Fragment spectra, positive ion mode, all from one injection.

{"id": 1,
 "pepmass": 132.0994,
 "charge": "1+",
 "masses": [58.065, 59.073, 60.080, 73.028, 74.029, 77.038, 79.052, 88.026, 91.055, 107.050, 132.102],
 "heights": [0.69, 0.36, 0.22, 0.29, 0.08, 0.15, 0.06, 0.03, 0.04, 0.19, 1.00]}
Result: Low-mass fragments fit 73.028 C3H5O2+, 60.080 C3H10N+, 58.065 C3H8N+. RT = 0.1 min

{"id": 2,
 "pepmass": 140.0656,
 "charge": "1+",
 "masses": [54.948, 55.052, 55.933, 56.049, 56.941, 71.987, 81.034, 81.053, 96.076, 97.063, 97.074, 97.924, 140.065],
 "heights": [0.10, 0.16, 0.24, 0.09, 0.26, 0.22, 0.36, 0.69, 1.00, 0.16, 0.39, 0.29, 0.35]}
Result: Losses from the precursor: CO2 to 96.076. RT = 0.1 min

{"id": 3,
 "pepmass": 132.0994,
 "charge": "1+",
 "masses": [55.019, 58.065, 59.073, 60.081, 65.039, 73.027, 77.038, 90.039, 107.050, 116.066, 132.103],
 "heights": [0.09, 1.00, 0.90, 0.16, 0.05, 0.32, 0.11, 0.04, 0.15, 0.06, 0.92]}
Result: Losses from the precursor: C3H9N to 73.027. Low-mass fragments fit 73.027 C3H5O2+, 60.081 C3H10N+, 58.065 C3H8N+. RT = 0.1 min

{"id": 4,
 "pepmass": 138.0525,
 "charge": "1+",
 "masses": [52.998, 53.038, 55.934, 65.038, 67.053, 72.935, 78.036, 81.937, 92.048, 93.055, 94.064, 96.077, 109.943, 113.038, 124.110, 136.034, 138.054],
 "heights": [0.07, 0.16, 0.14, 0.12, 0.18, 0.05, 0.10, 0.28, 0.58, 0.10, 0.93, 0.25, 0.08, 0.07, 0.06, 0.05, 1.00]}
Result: Losses from the precursor: CO2 to 94.064, CH2O2 to 92.048. RT = 0.1 min

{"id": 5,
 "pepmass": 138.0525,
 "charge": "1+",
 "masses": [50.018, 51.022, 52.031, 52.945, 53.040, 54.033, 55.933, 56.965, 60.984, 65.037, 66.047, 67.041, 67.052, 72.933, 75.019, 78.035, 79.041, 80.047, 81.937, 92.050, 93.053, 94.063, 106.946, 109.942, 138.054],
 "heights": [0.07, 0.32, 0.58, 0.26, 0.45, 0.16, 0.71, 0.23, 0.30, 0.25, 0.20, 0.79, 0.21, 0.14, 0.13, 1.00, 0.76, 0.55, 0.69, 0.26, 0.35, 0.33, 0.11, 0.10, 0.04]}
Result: Losses from the precursor: CO2 to 94.063. Low-mass fragments fit 93.053 C3H9O3+, 54.033 C3H4N+, 53.040 C4H5+. RT = 0.1 min

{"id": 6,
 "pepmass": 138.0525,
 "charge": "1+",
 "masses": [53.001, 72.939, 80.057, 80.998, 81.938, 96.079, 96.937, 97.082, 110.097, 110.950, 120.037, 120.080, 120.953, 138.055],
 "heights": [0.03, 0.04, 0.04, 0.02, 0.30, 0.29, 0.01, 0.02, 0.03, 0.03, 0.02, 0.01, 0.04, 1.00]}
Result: Tentative composition C7H8NO2+. RT = 0.2 min

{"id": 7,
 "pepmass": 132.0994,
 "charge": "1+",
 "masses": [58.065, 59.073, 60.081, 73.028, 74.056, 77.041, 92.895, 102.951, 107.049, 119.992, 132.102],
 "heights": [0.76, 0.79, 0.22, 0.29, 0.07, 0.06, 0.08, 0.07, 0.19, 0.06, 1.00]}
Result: Low-mass fragments fit 60.081 C3H10N+, 58.065 C3H8N+. RT = 0.2 min

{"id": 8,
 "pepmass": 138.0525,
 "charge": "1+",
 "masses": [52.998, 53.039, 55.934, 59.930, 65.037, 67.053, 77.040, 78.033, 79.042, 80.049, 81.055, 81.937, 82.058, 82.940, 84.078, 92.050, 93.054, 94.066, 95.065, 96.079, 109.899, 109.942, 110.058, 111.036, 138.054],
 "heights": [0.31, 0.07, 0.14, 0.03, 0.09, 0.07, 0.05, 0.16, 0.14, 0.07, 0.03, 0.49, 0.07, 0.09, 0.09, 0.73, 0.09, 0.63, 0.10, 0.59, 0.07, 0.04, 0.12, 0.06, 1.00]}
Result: Composition C7H8NO2+; not identified further. RT = 0.2 min

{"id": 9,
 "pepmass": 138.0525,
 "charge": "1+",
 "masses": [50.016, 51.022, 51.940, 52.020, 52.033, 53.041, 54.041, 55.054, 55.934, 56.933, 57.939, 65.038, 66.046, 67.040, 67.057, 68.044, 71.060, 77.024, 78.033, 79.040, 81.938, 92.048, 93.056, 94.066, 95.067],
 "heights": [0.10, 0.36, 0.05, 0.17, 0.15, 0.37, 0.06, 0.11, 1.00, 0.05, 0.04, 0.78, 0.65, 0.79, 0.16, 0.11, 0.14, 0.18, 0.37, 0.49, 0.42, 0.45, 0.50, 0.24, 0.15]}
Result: Tentative composition C5H9NNaO2+. A better scan would help confirm this. Confidence 0.68. RT = 0.2 min.
Peak assignments: 55.054 C4H7+ (loss of CH2NNaO2); 65.038 C5H5+ (loss of H4NNaO2); 78.033 C5H4N+ (loss of H5NaO2); 92.048 C4H7NNa+ (loss of CH2O2)

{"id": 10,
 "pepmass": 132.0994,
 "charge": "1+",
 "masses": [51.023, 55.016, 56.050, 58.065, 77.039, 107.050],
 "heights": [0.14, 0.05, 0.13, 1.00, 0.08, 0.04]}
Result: Low-mass fragments fit 58.065 C3H8N+, 56.050 C3H6N+. RT = 0.3 min

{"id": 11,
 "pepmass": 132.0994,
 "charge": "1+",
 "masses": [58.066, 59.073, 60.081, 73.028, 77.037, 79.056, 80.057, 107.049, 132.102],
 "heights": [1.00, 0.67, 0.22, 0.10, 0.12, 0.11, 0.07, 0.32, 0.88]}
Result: Low-mass fragments fit 60.081 C3H10N+. RT = 0.3 min

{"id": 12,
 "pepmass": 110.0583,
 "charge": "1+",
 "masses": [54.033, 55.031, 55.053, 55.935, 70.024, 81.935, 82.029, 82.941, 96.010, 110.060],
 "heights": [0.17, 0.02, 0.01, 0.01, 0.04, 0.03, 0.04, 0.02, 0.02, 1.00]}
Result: Low-mass fragments fit 55.053 C4H7+, 54.033 C3H4N+. RT = 0.4 min

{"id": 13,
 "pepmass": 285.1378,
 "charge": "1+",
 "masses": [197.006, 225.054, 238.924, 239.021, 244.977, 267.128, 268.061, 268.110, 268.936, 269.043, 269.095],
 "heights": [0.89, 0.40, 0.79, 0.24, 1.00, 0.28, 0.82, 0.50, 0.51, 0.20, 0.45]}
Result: Losses from the precursor: NH3 to 268.110, H2O to 267.128. RT = 0.4 min

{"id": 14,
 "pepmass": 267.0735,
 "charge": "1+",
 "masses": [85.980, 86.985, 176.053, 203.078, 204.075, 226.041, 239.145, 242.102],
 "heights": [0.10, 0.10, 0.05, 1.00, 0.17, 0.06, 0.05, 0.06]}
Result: Tentative composition C10H16N2NaO3S+. A better scan would help confirm this. Confidence 0.68. RT = 0.4 min.
Chance of each structure for C10H16N2O3S [M+Na]+: Cyclo(L-Pro-OMet), C[S+]([O-])CCC1NC(=O)C2CCCN2C1=O, p=26%; not listed, p=74%
Peak assignments: 86.985 C4NaO+; 176.053 C10H10NS+ (loss of H6NNaO3); 203.078 C9H12N2NaO2+ (loss of CH4OS)

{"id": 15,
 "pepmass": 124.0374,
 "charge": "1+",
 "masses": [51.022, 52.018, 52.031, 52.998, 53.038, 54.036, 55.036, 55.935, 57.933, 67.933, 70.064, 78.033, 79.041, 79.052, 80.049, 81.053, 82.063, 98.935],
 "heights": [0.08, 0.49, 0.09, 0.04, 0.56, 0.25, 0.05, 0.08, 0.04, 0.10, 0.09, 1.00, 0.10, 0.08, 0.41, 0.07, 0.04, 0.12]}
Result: Tentatively nicotinic acid, O=C(O)c1cccnc1 or a related isomer (C6H5NO2, [M+H]+). Likely class: Pyridines and derivatives. Confidence 0.61. RT = 0.4 min.
Chance of each structure for C6H5NO2 [M+H]+: nicotinic acid, O=C(O)c1cccnc1, p=39%; 1H-pyrrolo[1,2-c][1,3]oxazol-3-one, O=C1OCc2cccn21, p=4%; not listed, p=57%
Peak assignments: 51.022 C4H3+ (loss of C2H3NO2); 52.018 C3H2N+ (loss of C3H4O2); 53.038 C4H5+ (loss of C2HNO2); 78.033 C5H4N+ (loss of CH2O2); 80.049 C5H6N+ (loss of CO2)

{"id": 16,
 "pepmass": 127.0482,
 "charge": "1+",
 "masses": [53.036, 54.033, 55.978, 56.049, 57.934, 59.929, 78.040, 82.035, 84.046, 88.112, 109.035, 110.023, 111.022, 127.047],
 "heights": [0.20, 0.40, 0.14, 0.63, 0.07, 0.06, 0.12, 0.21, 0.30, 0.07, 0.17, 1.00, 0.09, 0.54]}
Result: Losses from the precursor: NH3 to 110.023. Low-mass fragments fit 56.049 C3H6N+, 54.033 C3H4N+. RT = 0.4 min

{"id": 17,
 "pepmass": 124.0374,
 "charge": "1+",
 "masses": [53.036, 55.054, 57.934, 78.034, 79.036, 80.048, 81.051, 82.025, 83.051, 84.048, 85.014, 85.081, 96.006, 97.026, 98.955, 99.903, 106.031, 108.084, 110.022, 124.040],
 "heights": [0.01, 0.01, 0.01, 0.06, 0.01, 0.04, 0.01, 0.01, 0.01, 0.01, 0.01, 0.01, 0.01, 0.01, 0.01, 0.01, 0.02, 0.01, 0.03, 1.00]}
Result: Losses from the precursor: HCN to 97.026, C2H4 to 96.006, CO2 to 80.048. Low-mass fragments fit 55.054 C4H7+. RT = 0.4 min

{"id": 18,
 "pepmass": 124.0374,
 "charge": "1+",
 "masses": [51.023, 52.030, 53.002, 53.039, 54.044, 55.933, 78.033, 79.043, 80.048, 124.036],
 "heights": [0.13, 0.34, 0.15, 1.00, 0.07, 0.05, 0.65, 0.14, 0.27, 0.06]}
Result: Tentatively nicotinic acid, O=C(O)c1cccnc1 or a related isomer (C6H5NO2, [M+H]+). Confidence 0.63. RT = 0.5 min.
Chance of each structure for C6H5NO2 [M+H]+: nicotinic acid, O=C(O)c1cccnc1, p=39%; 1H-pyrrolo[1,2-c][1,3]oxazol-3-one, O=C1OCc2cccn21, p=4%; not listed, p=57%
Peak assignments: 51.023 C4H3+ (loss of C2H3NO2); 53.002 C3HO+ (loss of C3H5NO); 53.039 C4H5+ (loss of C2HNO2); 78.033 C5H4N+ (loss of CH2O2); 80.048 C5H6N+ (loss of CO2)

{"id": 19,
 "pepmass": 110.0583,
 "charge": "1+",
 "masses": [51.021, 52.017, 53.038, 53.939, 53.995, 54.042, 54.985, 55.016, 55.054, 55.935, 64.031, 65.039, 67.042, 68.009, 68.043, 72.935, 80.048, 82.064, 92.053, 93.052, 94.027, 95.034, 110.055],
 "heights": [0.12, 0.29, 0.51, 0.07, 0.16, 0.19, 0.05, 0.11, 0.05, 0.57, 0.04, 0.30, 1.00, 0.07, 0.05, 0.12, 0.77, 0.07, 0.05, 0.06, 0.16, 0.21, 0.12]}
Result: Losses from the precursor: CH2O to 80.048. Low-mass fragments fit 65.039 C5H5+, 52.017 C3H2N+. RT = 0.5 min

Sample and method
Species: Antarctic bacteria
Mass spectrometer: Agilent QTOF
Sample metadata: treatment: untreated control; medium: R2YE
Dataset: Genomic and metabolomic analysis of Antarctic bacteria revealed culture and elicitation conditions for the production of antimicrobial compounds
